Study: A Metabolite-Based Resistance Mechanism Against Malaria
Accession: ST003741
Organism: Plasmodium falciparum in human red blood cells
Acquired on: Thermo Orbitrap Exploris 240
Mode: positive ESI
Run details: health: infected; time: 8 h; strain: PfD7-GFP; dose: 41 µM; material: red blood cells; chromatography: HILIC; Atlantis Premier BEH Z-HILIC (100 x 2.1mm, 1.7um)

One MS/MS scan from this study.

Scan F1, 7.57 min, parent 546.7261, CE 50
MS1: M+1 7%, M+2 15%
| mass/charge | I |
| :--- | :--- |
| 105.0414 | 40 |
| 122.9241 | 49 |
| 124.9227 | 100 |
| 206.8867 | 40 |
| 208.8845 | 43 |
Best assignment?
Likely inorganic or metal-containing ion. Estimated probability 0.80.
